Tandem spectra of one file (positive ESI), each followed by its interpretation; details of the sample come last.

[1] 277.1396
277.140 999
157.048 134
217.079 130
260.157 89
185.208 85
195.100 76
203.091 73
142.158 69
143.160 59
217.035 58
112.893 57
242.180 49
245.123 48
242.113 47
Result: Low-mass fragments fit 142.158 C9H20N+. It comes off at 25 s.

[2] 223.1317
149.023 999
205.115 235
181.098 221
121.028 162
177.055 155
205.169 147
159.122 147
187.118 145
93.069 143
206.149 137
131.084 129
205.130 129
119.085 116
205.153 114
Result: No annotation. It comes off at 28 s.

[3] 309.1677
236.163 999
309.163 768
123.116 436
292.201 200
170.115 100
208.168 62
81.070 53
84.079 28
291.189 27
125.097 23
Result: Best ion formula, uncertain: C15H26NaO5+. This spectrum alone may not be enough to confirm it. Estimated probability 0.73. It comes off at 29 s.

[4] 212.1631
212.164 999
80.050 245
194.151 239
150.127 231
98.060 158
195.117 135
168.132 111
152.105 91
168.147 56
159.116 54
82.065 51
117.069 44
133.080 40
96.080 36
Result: Best ion formula, uncertain: C12H22NO2+. This spectrum alone may not be enough to confirm it. Estimated probability 0.52. It comes off at 30 s.

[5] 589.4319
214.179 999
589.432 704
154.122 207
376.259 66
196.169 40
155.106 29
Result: Formula candidates: C33H57N4O5+ (100% of fragment height). It comes off at 34 s.

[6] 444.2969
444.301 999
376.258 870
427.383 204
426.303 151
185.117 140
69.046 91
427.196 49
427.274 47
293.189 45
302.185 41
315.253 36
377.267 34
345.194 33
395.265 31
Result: Not annotated. It comes off at 36 s.

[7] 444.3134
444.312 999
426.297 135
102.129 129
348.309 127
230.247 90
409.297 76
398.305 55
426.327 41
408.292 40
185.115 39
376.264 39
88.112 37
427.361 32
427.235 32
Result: Neutral losses: 2 H2O to 408.292. Low-mass fragments fit 102.129 C6H16N+, 88.112 C5H14N+. It comes off at 51 s.

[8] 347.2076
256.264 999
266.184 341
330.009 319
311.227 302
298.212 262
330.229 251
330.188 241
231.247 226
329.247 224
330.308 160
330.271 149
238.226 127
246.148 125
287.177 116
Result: Unknown. It comes off at 54 s.

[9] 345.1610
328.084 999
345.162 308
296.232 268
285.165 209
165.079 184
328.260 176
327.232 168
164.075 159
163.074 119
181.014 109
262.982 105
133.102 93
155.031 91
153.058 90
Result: Best ion formula, uncertain: C20H23O5+. What was isolated is the M+2 isotope of that ion. It comes off at 56 s.

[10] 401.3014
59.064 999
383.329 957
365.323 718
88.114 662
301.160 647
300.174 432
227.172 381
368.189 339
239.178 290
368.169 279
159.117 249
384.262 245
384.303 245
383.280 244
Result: Neutral losses: HCl to 365.323. Low-mass fragments fit 159.117 C12H15+. It comes off at 73 s.

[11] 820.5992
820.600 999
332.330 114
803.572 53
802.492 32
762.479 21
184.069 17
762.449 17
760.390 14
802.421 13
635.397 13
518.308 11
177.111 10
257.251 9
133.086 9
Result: Neutral losses: NH3 to 803.572. Low-mass fragments fit 133.086 C6H13O3+. It comes off at 85 s.

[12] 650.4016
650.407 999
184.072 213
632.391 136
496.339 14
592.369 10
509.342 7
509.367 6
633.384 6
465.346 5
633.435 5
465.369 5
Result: Neutral losses: H2O to 632.391. Likely formula C32H60NO10P ([M+H]+, ion C32H61NO10P+). Likely class: Glycerophospholipids. Estimated probability 0.84. It comes off at 95 s.

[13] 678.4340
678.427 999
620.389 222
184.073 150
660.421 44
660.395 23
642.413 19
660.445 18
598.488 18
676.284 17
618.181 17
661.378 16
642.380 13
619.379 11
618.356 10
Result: Neutral losses: H2O to 660.421. Formula candidates: C34H65NO10P+ (52% of fragment height). Top candidate: [M+H]+ of C34H64NO10P. It comes off at 103 s.

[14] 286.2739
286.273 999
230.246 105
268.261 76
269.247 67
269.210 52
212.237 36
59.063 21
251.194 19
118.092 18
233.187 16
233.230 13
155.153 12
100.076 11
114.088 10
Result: Neutral losses: NH3 to 269.247. Composition C17H36NO2+; not identified further. It comes off at 103 s.

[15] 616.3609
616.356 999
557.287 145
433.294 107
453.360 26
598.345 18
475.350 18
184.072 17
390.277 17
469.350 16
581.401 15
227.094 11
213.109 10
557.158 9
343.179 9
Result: Neutral losses: C3H9N to 557.287. Tentatively the lipid PC 21:1;O (C29H56NO9P, [M+Na]+). Estimated probability 0.51. It comes off at 105 s.

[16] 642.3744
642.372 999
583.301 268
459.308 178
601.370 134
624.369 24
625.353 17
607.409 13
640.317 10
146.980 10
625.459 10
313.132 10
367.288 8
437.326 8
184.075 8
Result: Neutral losses: C3H9N to 583.301. Best ion formula, uncertain: C31H58NNaO9P+. It comes off at 108 s.

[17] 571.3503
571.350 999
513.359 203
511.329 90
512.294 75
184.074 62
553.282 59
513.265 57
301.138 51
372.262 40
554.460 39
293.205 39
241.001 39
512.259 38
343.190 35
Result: Neutral losses: C2H4O2 to 511.329. Best ion formula, uncertain: C29H52N2O7P+. Another ion of the same compound would help confirm this. It comes off at 110 s.

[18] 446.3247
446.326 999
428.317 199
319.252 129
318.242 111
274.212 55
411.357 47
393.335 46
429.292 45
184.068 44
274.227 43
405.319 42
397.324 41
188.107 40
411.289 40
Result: Neutral losses: H2O + NH3 to 411.289. Best ion formula, uncertain: C27H44NO4+. Estimated probability 0.56. It comes off at 112 s.

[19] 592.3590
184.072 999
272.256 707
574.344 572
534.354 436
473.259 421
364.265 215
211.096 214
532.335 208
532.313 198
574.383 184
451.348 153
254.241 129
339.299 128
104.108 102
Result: Best ion formula, uncertain: C29H55NO9P+. It comes off at 114 s.

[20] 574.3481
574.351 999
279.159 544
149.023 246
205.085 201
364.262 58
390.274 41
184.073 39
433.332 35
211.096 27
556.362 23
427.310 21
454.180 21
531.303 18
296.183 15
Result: Formula candidates: C29H53NO8P+ (84% of fragment height); C31H48N3O7+ (87% of fragment height). Top candidate: [M+H]+ of C29H52NO8P. It comes off at 133 s.

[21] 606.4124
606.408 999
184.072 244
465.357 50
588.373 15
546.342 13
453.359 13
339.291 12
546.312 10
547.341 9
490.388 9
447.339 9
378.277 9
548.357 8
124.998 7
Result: Formula candidates: C33H56N3O7+ (87% of fragment height). It comes off at 133 s.

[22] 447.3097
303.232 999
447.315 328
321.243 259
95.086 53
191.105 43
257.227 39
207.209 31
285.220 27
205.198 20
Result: Tentatively CC(C)CCCC(C)C1CCC2C(=CC(=O)OC3(C)CCC(O)CC3=O)C(=O)CCC21C (C27H42O5, [M+H]+). Estimated probability 0.68. It comes off at 135 s.
Possible structures for C27H42O5 [M+H]+ (probability): CC(C)CCCC(C)C1CCC2C(=CC(=O)OC3(C)CCC(O)CC3=O)C(=O)CCC21C (68%); none of these (32%)

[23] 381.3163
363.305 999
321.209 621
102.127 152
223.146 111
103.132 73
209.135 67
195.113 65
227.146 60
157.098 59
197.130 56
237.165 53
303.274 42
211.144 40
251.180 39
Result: Neutral losses: H2O to 363.305. Low-mass fragments fit 102.127 C6H16N+. It comes off at 142 s.

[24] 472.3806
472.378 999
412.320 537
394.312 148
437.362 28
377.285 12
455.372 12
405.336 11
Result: Formula candidates: C30H50NO3+ (79% of fragment height). It comes off at 145 s.

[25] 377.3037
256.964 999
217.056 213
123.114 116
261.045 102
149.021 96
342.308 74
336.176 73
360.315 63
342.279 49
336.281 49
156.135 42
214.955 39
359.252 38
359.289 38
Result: Best ion formula, uncertain: C22H42NaO3+. Another ion of the same compound would help confirm this. It comes off at 158 s.

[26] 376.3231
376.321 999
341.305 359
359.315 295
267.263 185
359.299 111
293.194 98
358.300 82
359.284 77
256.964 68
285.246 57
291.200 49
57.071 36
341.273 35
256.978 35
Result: Low-mass fragments fit 57.071 C4H9+. It comes off at 171 s.

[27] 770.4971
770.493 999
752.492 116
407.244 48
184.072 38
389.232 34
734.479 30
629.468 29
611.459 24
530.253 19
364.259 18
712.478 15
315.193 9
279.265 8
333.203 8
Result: Neutral losses: 2 H2O to 734.479. Best ion formula, uncertain: C41H73NO10P+. It comes off at 187 s.

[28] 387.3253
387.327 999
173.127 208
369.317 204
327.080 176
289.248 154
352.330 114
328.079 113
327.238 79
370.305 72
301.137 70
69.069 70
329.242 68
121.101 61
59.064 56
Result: Low-mass fragments fit 121.101 C9H13+, 69.069 C5H9+. It comes off at 188 s.

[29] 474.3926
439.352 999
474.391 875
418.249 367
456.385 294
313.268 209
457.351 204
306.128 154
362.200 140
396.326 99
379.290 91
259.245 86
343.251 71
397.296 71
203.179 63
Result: Best ion formula, uncertain: C30H52NO3+. It comes off at 189 s.

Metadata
Organism: Mus musculus
Material: macrophages
Genotype: wild type
Method: QTOF positive mode
Title: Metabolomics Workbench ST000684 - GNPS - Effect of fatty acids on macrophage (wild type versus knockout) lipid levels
